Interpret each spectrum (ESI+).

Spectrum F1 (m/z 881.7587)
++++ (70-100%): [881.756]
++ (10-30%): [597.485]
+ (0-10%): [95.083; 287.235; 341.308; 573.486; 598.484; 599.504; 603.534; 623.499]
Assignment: Not annotated.

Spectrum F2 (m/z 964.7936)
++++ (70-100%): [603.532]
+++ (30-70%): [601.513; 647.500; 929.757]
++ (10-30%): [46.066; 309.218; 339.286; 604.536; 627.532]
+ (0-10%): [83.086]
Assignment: Mass differences fit H2O + NH3 to 929.757.

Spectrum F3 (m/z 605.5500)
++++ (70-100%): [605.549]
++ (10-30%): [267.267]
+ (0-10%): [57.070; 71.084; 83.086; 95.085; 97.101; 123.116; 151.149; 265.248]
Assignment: Composition C39H73O4+; not identified further.

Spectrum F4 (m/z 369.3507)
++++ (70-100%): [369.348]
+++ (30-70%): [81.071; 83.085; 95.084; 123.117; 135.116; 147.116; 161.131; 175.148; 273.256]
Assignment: Fragments with one fitting formula: 135.116 C10H15+, 123.117 C9H15+, 83.085 C6H11+.

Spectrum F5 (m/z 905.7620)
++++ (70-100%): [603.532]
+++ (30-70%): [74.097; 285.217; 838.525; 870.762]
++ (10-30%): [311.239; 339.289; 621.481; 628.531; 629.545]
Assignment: Fragments with one fitting formula: 74.097 C4H12N+.

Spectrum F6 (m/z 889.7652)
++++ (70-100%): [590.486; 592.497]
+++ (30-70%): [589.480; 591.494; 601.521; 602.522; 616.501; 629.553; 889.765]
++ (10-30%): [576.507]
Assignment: Unassigned.

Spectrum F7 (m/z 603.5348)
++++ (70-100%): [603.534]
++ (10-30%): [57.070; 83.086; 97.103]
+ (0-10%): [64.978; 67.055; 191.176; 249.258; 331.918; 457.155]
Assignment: Ion formula probably C39H71O4+.

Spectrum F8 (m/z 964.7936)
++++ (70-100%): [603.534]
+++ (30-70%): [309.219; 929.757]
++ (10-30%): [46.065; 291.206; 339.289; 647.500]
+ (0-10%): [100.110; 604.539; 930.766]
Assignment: Mass differences fit H2O + NH3 to 929.757. Fragments with one fitting formula: 46.065 C2H8N+.

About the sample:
Sample origin: Homo sapiens
Mass spectrometer: 6545 Q-TOF LC/MS
Study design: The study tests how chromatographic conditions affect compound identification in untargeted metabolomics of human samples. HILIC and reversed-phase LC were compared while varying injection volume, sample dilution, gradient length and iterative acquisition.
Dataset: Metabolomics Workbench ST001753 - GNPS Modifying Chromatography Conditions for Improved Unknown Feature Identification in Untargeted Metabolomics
